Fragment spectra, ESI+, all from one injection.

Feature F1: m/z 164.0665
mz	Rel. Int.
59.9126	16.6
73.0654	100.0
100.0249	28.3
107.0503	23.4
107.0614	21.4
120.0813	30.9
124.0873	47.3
No formula scored well. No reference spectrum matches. Observed at 1378 s. Collision energy 35.

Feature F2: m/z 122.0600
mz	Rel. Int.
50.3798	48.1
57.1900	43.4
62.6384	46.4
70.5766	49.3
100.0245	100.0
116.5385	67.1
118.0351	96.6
Tentative composition C7H8NO+. This scan alone may not settle the call. Some main peaks are unassigned, so the spectrum may be mixed. Observed at 1388 s. Collision energy 35.

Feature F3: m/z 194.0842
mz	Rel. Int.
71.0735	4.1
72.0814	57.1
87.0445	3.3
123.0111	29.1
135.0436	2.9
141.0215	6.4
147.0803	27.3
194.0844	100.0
Tentative composition C7H16NO3S+. Estimated probability 0.77. Observed at 1370 s. Collision energy 35.

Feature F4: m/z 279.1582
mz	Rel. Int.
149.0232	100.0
[M+H]+ of C16H22O4; best candidate, uncertain: MEHP, CCCCC(CC)COC(=O)c1ccccc1C(=O)O. Likely class: Benzene and substituted derivatives. Estimated probability 0.65. Observed at 1374 s. Collision energy 35.
Possible structures for C16H22O4 [M+H]+ (probability): MEHP, CCCCC(CC)COC(=O)c1ccccc1C(=O)O, p=65%; Octyl hydrogen phthalate, CCCCCCCCOC(=O)c1ccccc1C(=O)O, p=4%; other, p=31%

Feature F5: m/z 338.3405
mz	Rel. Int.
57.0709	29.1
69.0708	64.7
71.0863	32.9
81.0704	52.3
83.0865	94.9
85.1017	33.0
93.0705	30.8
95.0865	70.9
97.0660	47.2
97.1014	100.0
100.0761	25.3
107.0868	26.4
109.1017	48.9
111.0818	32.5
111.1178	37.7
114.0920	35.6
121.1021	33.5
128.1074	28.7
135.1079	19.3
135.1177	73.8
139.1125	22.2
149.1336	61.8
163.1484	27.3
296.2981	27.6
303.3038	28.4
Precursor loses H2O + NH3 to 303.3038. Ion C22H44NO+, likely [M+H]+ of C22H43NO; structure open. Likely class: Fatty Acyls. This scan alone may not settle the call. Estimated probability 0.91. Observed at 1381 s. Collision energy 35.

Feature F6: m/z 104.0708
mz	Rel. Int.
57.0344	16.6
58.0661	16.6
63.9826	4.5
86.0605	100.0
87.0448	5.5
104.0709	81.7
Precursor loses H2O to 86.0605, CH2O2 to 58.0661. [M+H]+ of C4H9NO2; best candidate, uncertain: 3-aminoisobutanoic acid, CC(CN)C(=O)O. Estimated probability 0.62. Observed at 1364 s. Collision energy 35.
Possible structures for C4H9NO2 [M+H]+ (probability): 3-aminoisobutanoic acid, CC(CN)C(=O)O, p=62%; other, p=38%

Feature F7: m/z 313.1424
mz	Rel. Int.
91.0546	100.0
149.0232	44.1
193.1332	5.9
Likely Benzyl butyl phthalate, CCCCOC(=O)c1ccccc1C(=O)OCc1ccccc1 or a close isomer (C19H20O4, [M+H]+). Likely class: Benzene and substituted derivatives. Estimated probability 0.86. Observed at 1380 s. Collision energy 35.
Possible structures for C19H20O4 [M+H]+ (probability): Benzyl butyl phthalate, CCCCOC(=O)c1ccccc1C(=O)OCc1ccccc1, p=86%; other, p=14%

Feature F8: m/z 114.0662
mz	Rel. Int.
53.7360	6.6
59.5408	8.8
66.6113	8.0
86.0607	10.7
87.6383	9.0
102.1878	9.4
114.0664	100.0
Tentative composition C4H8N3O+. This scan alone may not settle the call. The spectrum may be mixed. Observed at 1361 s. Collision energy 35.

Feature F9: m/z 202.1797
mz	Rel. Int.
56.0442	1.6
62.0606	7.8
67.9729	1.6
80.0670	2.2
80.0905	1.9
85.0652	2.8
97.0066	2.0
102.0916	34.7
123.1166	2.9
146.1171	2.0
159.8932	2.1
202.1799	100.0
Likely 4-Hydroxy-1-(2-hydroxyethyl)-2,2,6,6-tetramethylpiperidine, CC1(C)CC(O)CC(C)(C)N1CCO (C11H23NO2, [M+H]+). Likely class: Piperidines. Estimated probability 0.77. Observed at 1364 s. Collision energy 35.
Possible structures for C11H23NO2 [M+H]+ (probability): 4-Hydroxy-1-(2-hydroxyethyl)-2,2,6,6-tetramethylpiperidine, CC1(C)CC(O)CC(C)(C)N1CCO, p=77%; 1-(2-hydroxyethyl)-2,2,5,6-tetramethylpiperidin-4-ol, CC1C(O)CC(C)(C)N(CCO)C1C, p=4%; 1-(2-hydroxyethyl)-2,2,5,5-tetramethylpiperidin-4-ol, CC1(C)CN(CCO)C(C)(C)CC1O, p=4%; other, p=15%

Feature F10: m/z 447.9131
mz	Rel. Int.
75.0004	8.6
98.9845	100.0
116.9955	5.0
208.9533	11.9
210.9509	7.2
Reads as inorganic or metal-containing ion. Estimated probability 0.80. Observed at 1377 s. Collision energy 35.

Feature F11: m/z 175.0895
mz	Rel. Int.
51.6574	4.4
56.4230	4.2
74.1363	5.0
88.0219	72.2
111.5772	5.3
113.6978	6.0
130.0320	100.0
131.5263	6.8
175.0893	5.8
Precursor loses C2H7N to 130.0320. [M+H]+ of C7H14N2OS; best candidate, uncertain: N,N-dimethylmorpholine-4-carbothioamide, CN(C)C(=S)N1CCOCC1. Estimated probability 0.59. Observed at 1358 s. Collision energy 35.
Possible structures for C7H14N2OS [M+H]+ (probability): N,N-dimethylmorpholine-4-carbothioamide, CN(C)C(=S)N1CCOCC1, p=59%; other, p=41%

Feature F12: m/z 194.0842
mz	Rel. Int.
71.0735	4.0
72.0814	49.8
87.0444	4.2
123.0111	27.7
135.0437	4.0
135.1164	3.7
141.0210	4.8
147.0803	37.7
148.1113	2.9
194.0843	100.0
Ion C7H16NO3S+, likely [M+H-H2O]+ of C7H17NO4S; structure open. This scan alone may not settle the call. Estimated probability 0.71. Observed at 1398 s. Collision energy 35.
Possible structures for C7H17NO4S [M+H-H2O]+ (probability): 3-[2-hydroxypropyl(methyl)amino]propane-1-sulfonic acid, CC(O)CN(C)CCCS(=O)(=O)O, p=32%; other, p=68%

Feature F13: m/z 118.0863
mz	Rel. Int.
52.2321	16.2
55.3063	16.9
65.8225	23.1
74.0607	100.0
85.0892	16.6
The ion is C5H12NO2+. This scan alone may not settle the call. Estimated probability 0.97. Observed at 1384 s. Collision energy 35.

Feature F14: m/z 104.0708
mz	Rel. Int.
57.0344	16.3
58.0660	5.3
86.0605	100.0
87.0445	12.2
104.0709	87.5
Precursor loses NH3 to 87.0445, H2O to 86.0605. [M+H]+ of C4H9NO2; best candidate, uncertain: 3-aminoisobutanoic acid, CC(CN)C(=O)O. Estimated probability 0.62. Observed at 1387 s. Collision energy 35.
Possible structures for C4H9NO2 [M+H]+ (probability): 3-aminoisobutanoic acid, CC(CN)C(=O)O, p=62%; other, p=38%

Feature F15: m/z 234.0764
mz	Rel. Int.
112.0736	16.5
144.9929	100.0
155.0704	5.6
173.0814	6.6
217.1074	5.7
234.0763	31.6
[M+Na]+ of C7H17NO4S; best candidate, uncertain: C[N+](C)(CCO)CCCS(=O)(=O)[O-]. Likely class: Organic sulfonic acids and derivatives. Estimated probability 0.59. Observed at 1367 s. Collision energy 35.
Possible structures for C7H17NO4S [M+Na]+ (probability): C[N+](C)(CCO)CCCS(=O)(=O)[O-], p=59%; other, p=41%

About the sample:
Species: Mus musculus
Instrument: Thermo Q Exactive Orbitrap
Material: fetal brain
Time: embryonic day 15
Treatment: 13C-glucose infusion of dam for 3 hours
Health: diabetic pregnancy (hyperglycemic)
Genotype: Akita diabetic dam
Data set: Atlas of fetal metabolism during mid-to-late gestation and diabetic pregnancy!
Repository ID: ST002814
